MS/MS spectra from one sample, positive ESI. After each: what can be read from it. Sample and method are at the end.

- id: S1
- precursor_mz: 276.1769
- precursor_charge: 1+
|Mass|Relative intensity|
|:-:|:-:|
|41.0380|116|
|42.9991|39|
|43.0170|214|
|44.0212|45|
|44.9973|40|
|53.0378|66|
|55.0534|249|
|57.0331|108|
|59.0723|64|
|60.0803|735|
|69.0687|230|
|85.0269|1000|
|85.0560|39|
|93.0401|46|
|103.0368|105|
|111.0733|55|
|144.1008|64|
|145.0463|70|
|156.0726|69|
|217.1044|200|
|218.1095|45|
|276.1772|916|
Probably CAR 6:0;O, C13H25NO5, as [M+H]+. RT = 339 s CE 20.
Peak assignments: 276.1772 C13H26NO5+ precursor | 217.1044 C10H17O5+ (C3H9N lost) | 144.1008 C7H14NO2+ | 103.0368 C4H7O3+ | 85.0269 C4H5O2+ | 69.0687 C5H9+ | 60.0803 C3H10N+ | 57.0331 C3H5O+ | 55.0534 C4H7+ | 53.0378 C4H5+ | 43.0170 C2H3O+ | 41.0380 C3H5+

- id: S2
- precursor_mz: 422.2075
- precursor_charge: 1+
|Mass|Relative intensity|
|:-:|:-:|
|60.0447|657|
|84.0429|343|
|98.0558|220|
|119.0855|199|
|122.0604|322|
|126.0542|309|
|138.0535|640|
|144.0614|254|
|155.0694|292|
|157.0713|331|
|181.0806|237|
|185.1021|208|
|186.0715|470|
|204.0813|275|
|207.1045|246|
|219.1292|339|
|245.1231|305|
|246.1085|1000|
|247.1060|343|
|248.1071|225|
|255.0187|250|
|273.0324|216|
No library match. Candidate ion formulas, none certain: C21H32N3O4S+, score 0.08. Losses from the precursor: C8H13NO5 to 219.1292. By mass alone: 60.0447 C2H6NO+. RT = 343 s CE 20.

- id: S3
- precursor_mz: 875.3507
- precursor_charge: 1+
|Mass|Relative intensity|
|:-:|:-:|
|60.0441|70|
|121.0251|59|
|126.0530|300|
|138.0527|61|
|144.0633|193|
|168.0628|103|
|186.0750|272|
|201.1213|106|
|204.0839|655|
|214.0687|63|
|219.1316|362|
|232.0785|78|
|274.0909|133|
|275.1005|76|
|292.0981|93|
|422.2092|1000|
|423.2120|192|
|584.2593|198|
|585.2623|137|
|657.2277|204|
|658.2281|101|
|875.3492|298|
Tentative composition C34H59N4O22+. RT = 342 s CE 20.
Peak assignments: 875.3492 C34H59N4O22+ precursor | 584.2593 C23H42N3O14+ | 274.0909 C11H16NO7+ | 219.1316 C9H19N2O4+ | 214.0687 C9H12NO5+ | 201.1213 C9H17N2O3+ | 186.0750 C8H12NO4+ | 121.0251 C2H5N2O4+ | 60.0441 C2H6NO+

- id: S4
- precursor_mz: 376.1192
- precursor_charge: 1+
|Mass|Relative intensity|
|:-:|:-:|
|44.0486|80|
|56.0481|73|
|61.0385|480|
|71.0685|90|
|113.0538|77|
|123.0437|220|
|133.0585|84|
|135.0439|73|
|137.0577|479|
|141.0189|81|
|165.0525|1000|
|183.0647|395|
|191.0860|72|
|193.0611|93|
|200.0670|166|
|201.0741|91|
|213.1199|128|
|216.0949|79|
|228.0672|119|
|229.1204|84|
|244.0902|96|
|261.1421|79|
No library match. Formula: undetermined. By mass alone: 56.0481 C3H6N+, 44.0486 C2H6N+. RT = 341 s CE 20.

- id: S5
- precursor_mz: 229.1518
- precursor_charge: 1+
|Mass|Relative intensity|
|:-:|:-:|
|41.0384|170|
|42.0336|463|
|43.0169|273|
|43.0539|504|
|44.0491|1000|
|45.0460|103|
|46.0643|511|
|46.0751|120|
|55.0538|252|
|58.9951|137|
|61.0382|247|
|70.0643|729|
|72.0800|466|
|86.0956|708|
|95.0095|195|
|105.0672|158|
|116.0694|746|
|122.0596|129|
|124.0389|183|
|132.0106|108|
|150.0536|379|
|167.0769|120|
Ion formula C11H21N2O3+; adduct and structure open. Class: Carboxylic acids and derivatives. A better scan would help confirm this. RT = 337 s CE 20.
Peak assignments: 124.0389 C6H6NO2+ | 122.0596 C7H8NO+ | 116.0694 C5H10NO2+ | 105.0672 C3H9N2O2+ | 86.0956 C5H12N+ | 72.0800 C4H10N+ | 70.0643 C4H8N+ | 55.0538 C4H7+ | 46.0643 C2H8N+ | 44.0491 C2H6N+ | 43.0539 C3H7+ | 43.0169 C2H3O+ | 42.0336 C2H4N+ | 41.0384 C3H5+
Ranked candidates for C11H20N2O3 [M+H]+: 0.16 Leucylproline, CC(C)CC(N)C(=O)N1CCCC1C(=O)O | 0.04 CC=C(NC(=O)C(N)CC(C)C)C(=O)OC (in silico) | 0.80 something else

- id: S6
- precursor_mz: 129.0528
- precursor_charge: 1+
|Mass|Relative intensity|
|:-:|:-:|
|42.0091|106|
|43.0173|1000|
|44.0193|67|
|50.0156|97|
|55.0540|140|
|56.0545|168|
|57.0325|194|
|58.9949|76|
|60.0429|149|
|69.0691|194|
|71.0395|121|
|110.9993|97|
Tentative composition C6H9O3+. RT = 340 s CE 20.
Peak assignments: 57.0325 C3H5O+ (C3H4O2 lost) | 55.0540 C4H7+ (C2H2O3 lost) | 43.0173 C2H3O+ (C4H6O2 lost)

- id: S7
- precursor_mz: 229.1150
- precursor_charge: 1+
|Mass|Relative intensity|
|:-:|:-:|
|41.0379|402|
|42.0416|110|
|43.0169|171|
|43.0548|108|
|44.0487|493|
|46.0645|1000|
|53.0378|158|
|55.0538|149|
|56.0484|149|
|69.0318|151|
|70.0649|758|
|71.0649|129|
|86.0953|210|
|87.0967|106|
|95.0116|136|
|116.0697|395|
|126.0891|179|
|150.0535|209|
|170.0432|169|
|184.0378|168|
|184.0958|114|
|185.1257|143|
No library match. Candidate ion formulas, none certain: C10H17N2O4+, score 0.54. If right, neutral C10H16N2O4, [M+H]+. If C10H17N2O4+: fragments: 185.1257 C9H17N2O2+, 184.0958 C9H14NO3+, 170.0432 C7H8NO4+, 150.0535 C8H8NO2+, 126.0891 C7H12NO+, 116.0697 C5H10NO2+, 95.0116 C5H3O2+, 86.0953 C5H12N+, 70.0649 C4H8N+, 69.0318 C4H5O+, 56.0484 C3H6N+, 55.0538 C4H7+, 53.0378 C4H5+, 46.0645 C2H8N+, 44.0487 C2H6N+, 43.0548 C3H7+, 43.0169 C2H3O+, 41.0379 C3H5+. The spectrum may be mixed. RT = 339 s CE 20.

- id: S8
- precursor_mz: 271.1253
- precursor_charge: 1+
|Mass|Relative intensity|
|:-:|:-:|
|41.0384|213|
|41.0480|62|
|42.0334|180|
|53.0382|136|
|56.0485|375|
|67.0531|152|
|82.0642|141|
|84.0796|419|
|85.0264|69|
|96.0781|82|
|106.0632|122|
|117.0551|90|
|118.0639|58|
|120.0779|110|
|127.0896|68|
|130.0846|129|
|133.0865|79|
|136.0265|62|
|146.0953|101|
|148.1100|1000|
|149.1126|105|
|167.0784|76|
Tentative composition C12H19N2O5+. This ion alone may not settle the call. RT = 337 s CE 20.
Peak assignments: 148.1100 C10H14N+ | 146.0953 C10H12N+ | 133.0865 C6H13O3+ | 130.0846 C6H12NO2+ | 118.0639 C8H8N+ | 117.0551 C5H9O3+ | 106.0632 C7H8N+ | 85.0264 C4H5O2+ | 84.0796 C5H10N+ | 82.0642 C5H8N+ | 67.0531 C5H7+ | 56.0485 C3H6N+ | 53.0382 C4H5+ | 42.0334 C2H4N+ | 41.0384 C3H5+

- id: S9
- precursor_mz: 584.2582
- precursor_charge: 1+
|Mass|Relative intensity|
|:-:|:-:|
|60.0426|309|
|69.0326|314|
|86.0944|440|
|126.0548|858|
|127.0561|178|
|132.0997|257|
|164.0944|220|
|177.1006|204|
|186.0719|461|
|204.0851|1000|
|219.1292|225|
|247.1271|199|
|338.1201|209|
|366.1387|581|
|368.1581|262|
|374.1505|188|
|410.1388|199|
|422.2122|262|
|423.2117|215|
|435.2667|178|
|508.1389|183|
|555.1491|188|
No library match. Formula: undetermined. By mass alone: 86.0944 C5H12N+, 60.0426 C2H6NO+. Commonly read as 86.0944 (leucine or isoleucine immonium), though other structures fit. RT = 344 s CE 20.

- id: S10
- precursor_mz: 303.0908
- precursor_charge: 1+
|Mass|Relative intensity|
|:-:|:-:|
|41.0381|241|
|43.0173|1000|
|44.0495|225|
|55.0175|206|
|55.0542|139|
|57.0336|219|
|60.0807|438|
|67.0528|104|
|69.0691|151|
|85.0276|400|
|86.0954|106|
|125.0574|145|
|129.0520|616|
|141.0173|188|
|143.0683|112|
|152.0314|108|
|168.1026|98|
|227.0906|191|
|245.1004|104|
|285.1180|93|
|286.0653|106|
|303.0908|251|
Likely formula C13H16N2O5 ([M+Na]+, ion C13H16N2NaO5+). Class: Carboxylic acids and derivatives. This ion alone may not settle the call. RT = 339 s CE 20.
Peak assignments: 303.0908 C13H16N2NaO5+ precursor | 286.0653 C13H13NNaO5+ (NH3 lost) | 227.0906 C11H15O5+ (C2HN2Na lost) | 168.1026 C9H14NO2+ | 152.0314 C5H7NNaO3+ | 141.0173 C6H5O4+ | 129.0520 C4H10NaO3+ | 86.0954 C5H12N+ | 85.0276 C4H5O2+ | 69.0691 C5H9+ | 60.0807 C3H10N+ | 57.0336 C3H5O+ | 55.0542 C4H7+ | 55.0175 C3H3O+ | 44.0495 C2H6N+ | 43.0173 C2H3O+ | 41.0381 C3H5+

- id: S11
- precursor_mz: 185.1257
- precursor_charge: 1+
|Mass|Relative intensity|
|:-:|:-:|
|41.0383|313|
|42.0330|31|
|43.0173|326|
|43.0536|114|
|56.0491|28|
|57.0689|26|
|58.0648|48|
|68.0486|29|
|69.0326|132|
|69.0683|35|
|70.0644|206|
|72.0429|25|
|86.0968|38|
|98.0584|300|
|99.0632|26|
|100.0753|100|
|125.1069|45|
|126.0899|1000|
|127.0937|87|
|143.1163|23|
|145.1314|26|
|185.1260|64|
Tentatively N-[3-(2-oxopyrrolidin-1-yl)propyl]acetamide, CC(=O)NCCCN1CCCC1=O (C9H16N2O2, [M+H]+). Class: Pyrrolidines. RT = 344 s CE 20.
Peak assignments: 185.1260 C9H17N2O2+ precursor | 126.0899 C7H12NO+ (C2H5NO lost) | 125.1069 C7H13N2+ (C2H4O2 lost) | 100.0753 C5H10NO+ (C4H7NO lost) | 98.0584 C5H8NO+ (C4H9NO lost) | 70.0644 C4H8N+ | 69.0326 C4H5O+ | 58.0648 C3H8N+ | 43.0536 C3H7+ | 43.0173 C2H3O+ | 41.0383 C3H5+
Ranked candidates for C9H16N2O2 [M+H]+: 0.63 N-[3-(2-oxopyrrolidin-1-yl)propyl]acetamide, CC(=O)NCCCN1CCCC1=O | 0.03 1-[3-(ethenoxyamino)propyl]pyrrolidin-2-one, C=CONCCCN1CCCC1=O | 0.34 something else

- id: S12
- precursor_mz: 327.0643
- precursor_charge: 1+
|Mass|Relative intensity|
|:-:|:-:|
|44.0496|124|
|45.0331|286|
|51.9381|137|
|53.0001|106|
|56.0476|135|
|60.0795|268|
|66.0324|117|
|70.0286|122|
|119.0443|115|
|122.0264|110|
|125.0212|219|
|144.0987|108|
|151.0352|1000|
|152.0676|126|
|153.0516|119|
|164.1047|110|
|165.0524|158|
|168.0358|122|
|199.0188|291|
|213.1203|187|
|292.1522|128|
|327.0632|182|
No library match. Formula: undetermined. Losses from the precursor: C6H8O6 to 151.0352. By mass alone: 70.0286 C3H4NO+, 60.0795 C3H10N+, 56.0476 C3H6N+, 45.0331 C2H5O+, 44.0496 C2H6N+. RT = 341 s CE 20.

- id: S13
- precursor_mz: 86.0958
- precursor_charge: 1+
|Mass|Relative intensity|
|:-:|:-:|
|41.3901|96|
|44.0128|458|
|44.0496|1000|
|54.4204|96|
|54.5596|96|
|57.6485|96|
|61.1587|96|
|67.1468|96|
Ion formula C5H12N+; adduct and structure open. A better scan would help confirm this. RT = 339 s CE 20.
Peak assignments: 44.0496 C2H6N+ (C3H6 lost)
Ranked candidates for C5H11N [M+H]+: 0.23 Piperidine, C1CCNCC1 | 0.05 3-methylbut-3-en-2-amine, C=C(C)C(C)N | 0.03 1-methylpyrrolidine, CN1CCCC1 | 0.69 something else

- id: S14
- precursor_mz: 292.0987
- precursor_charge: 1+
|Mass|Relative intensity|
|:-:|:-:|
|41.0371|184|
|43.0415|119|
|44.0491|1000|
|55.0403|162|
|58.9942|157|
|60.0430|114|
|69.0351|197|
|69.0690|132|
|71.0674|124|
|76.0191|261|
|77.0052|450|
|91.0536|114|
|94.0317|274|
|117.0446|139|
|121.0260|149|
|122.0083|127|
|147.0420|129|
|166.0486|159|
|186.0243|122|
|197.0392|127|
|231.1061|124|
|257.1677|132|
Tentative composition C11H18NO8+. A better scan would help confirm this. RT = 342 s CE 20.
Peak assignments: 186.0243 C3H8NO8+ | 166.0486 C8H8NO3+ | 147.0420 C9H7O2+ | 122.0083 C2H4NO5+ | 121.0260 C7H5O2+ | 91.0536 C7H7+ | 69.0690 C5H9+ | 60.0430 C2H6NO+ | 44.0491 C2H6N+ | 41.0371 C3H5+
Ranked candidates: 0.37 5-N-Acetyl-2-deoxy-2,3-didehydro-neuraminic acid, CC(=O)NC1C(O)C=C(C(=O)O)OC1C(O)C(O)CO as [M+H]+ | 0.08 N-acetylneuraminate, CC(=O)NC1C(O)CC(O)(C(=O)O)OC1C(O)C(O)CO as [M+H-H2O]+ | 0.04 N-acetyl-2,7-anhydro-alpha-neuraminic acid, CC(=O)NC1C(O)CC2(C(=O)O)OC(C(O)CO)C1O2 as [M+H]+ | 0.04 CC(=O)NC(C(O)C(O)CO)C1OC(O)(C(=O)O)CC1O as [M+H-H2O]+ | 0.47 something else

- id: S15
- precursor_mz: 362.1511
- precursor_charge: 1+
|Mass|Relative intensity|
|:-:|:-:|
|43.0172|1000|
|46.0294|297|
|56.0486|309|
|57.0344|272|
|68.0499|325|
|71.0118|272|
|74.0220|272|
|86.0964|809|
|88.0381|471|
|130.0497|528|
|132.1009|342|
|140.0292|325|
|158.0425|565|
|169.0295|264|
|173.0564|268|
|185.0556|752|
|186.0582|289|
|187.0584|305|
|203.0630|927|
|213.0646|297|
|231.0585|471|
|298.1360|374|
Tentative composition C14H24N3O8+. A better scan would help confirm this. RT = 340 s CE 20.
Peak assignments: 298.1360 C13H20N3O5+ (CH2O2 + H2O lost) | 231.0585 C8H11N2O6+ | 213.0646 C12H9N2O2+ | 203.0630 C7H11N2O5+ | 187.0584 C8H11O5+ | 185.0556 C7H9N2O4+ | 173.0564 C6H9N2O4+ | 158.0425 C6H8NO4+ | 132.1009 C6H14NO2+ | 130.0497 C5H8NO3+ | 88.0381 C3H6NO2+ | 86.0964 C5H12N+ | 74.0220 C2H4NO2+ | 71.0118 C3H3O2+ | 68.0499 C4H6N+ | 57.0344 C3H5O+ | 56.0486 C3H6N+ | 46.0294 CH4NO+ | 43.0172 C2H3O+
Ranked candidates for C14H23N3O8 [M+H]+: 0.13 Asp-Asp-Leu, CC(C)CC(NC(=O)C(CC(=O)O)NC(=O)C(N)CC(=O)O)C(=O)O | 0.12 Asp-Asp-Ile, CCC(C)C(NC(=O)C(CC(=O)O)NC(=O)C(N)CC(=O)O)C(=O)O | 0.75 something else

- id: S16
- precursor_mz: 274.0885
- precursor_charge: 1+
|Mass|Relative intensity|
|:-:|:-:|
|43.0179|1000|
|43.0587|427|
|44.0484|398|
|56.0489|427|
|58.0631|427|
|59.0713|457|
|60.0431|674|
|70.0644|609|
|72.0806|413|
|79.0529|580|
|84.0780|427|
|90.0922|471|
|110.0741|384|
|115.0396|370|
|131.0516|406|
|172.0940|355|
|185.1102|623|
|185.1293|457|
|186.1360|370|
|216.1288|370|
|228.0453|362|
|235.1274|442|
Tentative composition C11H16NO7+. A better scan would help confirm this. RT = 342 s CE 20.
Peak assignments: 172.0940 C8H14NO3+ | 115.0396 C5H7O3+ | 90.0922 C4H12NO+ | 79.0529 C6H7+ | 72.0806 C4H10N+ | 70.0644 C4H8N+ | 60.0431 C2H6NO+ | 58.0631 C3H8N+ | 56.0489 C3H6N+ | 44.0484 C2H6N+ | 43.0179 C2H3O+
Ranked candidates for C11H17NO8 [M+H-H2O]+: 0.31 5-N-Acetyl-2-deoxy-2,3-didehydro-neuraminic acid, CC(=O)NC1C(O)C=C(C(=O)O)OC1C(O)C(O)CO | 0.69 something else

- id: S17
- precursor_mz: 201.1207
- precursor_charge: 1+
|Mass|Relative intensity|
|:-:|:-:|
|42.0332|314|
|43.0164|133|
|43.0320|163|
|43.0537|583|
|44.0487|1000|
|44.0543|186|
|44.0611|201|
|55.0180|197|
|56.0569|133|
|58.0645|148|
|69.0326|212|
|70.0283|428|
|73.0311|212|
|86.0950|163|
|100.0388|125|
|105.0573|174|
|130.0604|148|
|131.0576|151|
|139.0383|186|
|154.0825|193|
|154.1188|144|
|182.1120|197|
Tentative composition C9H17N2O3+. A better scan would help confirm this. RT = 338 s CE 20.
Peak assignments: 100.0388 C4H6NO2+ | 86.0950 C5H12N+ | 70.0283 C3H4NO+ | 69.0326 C4H5O+ | 58.0645 C3H8N+ | 55.0180 C3H3O+ | 44.0487 C2H6N+ | 43.0537 C3H7+ | 43.0164 C2H3O+ | 42.0332 C2H4N+

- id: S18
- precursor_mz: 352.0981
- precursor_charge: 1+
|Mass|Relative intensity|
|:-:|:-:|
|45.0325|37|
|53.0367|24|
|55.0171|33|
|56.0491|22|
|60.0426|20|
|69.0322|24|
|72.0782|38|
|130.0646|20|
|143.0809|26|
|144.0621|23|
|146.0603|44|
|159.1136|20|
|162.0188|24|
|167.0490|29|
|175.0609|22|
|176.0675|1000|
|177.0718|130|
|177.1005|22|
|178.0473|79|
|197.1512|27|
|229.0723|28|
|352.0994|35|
Tentative composition C16H18NO8+. A better scan would help confirm this. RT = 344 s CE 20.
Peak assignments: 352.0994 C16H18NO8+ precursor | 178.0473 C9H8NO3+ | 146.0603 C9H8NO+

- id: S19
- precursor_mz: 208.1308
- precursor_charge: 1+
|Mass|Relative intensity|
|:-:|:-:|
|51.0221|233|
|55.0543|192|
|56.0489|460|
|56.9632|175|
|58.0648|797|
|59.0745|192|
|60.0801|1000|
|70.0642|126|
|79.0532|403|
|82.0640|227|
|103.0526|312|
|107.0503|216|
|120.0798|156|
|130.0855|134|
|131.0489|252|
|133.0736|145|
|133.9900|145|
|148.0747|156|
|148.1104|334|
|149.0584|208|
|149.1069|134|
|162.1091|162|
Tentative composition C12H18NO2+. RT = 337 s CE 20.
Peak assignments: 149.0584 C9H9O2+ (C3H9N lost) | 148.1104 C10H14N+ (C2H4O2 lost) | 148.0747 C9H10NO+ (C3H8O lost) | 131.0489 C9H7O+ (C3H11NO lost) | 130.0855 C6H12NO2+ (C6H6 lost) | 120.0798 C8H10N+ (C4H8O2 lost) | 107.0503 C7H7O+ | 103.0526 C8H7+ | 82.0640 C5H8N+ | 79.0532 C6H7+ | 70.0642 C4H8N+ | 60.0801 C3H10N+ | 58.0648 C3H8N+ | 56.0489 C3H6N+ | 55.0543 C4H7+ | 51.0221 C4H3+

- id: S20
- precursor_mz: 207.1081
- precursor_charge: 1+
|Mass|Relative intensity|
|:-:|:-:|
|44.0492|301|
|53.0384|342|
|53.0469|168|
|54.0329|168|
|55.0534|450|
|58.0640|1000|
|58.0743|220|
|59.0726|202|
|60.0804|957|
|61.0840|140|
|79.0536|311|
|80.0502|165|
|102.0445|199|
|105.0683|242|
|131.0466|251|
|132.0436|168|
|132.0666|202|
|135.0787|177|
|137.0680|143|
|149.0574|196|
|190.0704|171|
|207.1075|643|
Tentatively N-[3-(2-oxopyrrolidin-1-yl)propyl]acetamide, CC(=O)NCCCN1CCCC1=O (C9H16N2O2, [M+Na]+). This ion alone may not settle the call. RT = 338 s CE 20.
Peak assignments: 207.1075 C9H16N2NaO2+ precursor | 149.0574 C7H10NaO2+ (C2H6N2 lost) | 137.0680 C5H10N2NaO+ (C4H6O lost) | 131.0466 C7H8NaO+ (C2H8N2O lost) | 80.0502 C5H6N+ | 79.0536 C6H7+ | 60.0804 C3H10N+ | 58.0640 C3H8N+ | 55.0534 C4H7+ | 53.0384 C4H5+ | 44.0492 C2H6N+

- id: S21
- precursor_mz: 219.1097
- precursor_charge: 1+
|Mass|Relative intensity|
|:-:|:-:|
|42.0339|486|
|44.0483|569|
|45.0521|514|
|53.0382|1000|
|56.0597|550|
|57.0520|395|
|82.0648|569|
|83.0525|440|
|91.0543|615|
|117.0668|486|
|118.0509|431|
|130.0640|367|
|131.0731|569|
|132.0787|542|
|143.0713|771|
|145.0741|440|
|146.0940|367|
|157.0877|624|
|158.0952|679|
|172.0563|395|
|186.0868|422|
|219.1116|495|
Ion formula C12H15N2O2+; adduct and structure open. A better scan would help confirm this. RT = 337 s CE 20.
Peak assignments: 219.1116 C12H15N2O2+ precursor | 158.0952 C11H12N+ (CH3NO2 lost) | 146.0940 C10H12N+ (C2H3NO2 lost) | 145.0741 C9H9N2+ (C3H6O2 lost) | 132.0787 C9H10N+ (C3H5NO2 lost) | 130.0640 C9H8N+ (C3H7NO2 lost) | 117.0668 C4H9N2O2+ | 91.0543 C7H7+ | 82.0648 C5H8N+ | 53.0382 C4H5+ | 44.0483 C2H6N+ | 42.0339 C2H4N+
Ranked candidates for C12H14N2O2 [M+H]+: 0.08 1-Methyltryptophan, Cn1cc(CC(N)C(=O)O)c2ccccc21 | 0.03 5-Methyl-DL-tryptophan, Cc1ccc2[nH]cc(CC(N)C(=O)O)c2c1 | 0.03 2-amino-3-(3-indolyl)butanoic acid, CC(c1c[nH]c2ccccc12)C(N)C(=O)O | 0.03 beta-homotryptophan-HCl, NC(CC(=O)O)Cc1c[nH]c2ccccc12 | 0.83 something else

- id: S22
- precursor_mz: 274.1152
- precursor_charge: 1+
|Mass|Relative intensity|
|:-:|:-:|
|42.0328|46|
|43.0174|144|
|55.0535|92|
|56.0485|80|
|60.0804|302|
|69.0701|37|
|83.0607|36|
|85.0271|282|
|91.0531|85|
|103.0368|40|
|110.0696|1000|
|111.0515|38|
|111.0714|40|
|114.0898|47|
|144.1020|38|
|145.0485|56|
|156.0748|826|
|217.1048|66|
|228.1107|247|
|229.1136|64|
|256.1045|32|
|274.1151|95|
Tentatively O=C(Cc1ccccc1)NC(Cc1cnc[nH]1)C(=O)O (C14H15N3O3, [M+H]+). Class: Carboxylic acids and derivatives. RT = 338 s CE 20.
Peak assignments: 274.1151 C14H16N3O3+ precursor | 228.1107 C13H14N3O+ (CH2O2 lost) | 156.0748 C6H10N3O2+ | 114.0898 C6H12NO+ | 110.0696 C5H8N3+ | 91.0531 C7H7+ | 85.0271 C4H5O2+ | 60.0804 C3H10N+ | 56.0485 C3H6N+ | 55.0535 C4H7+ | 43.0174 C2H3O+ | 42.0328 C2H4N+
Ranked candidates for C14H15N3O3 [M+H]+: 0.50 O=C(Cc1ccccc1)NC(Cc1cnc[nH]1)C(=O)O | 0.50 something else

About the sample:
Species: Homo sapiens
Mass spectrometer: Bruker TIMS tof MS
Sample: material: urine; extract: FASP filtrate; sample source: Urine; chromatography: Reversed phase; Bruker Intensity Solo 1.8 C18-2 (2.1 × 100 mm 1.8 μm 90 Å); factor: Metabolite peak Area
Dataset: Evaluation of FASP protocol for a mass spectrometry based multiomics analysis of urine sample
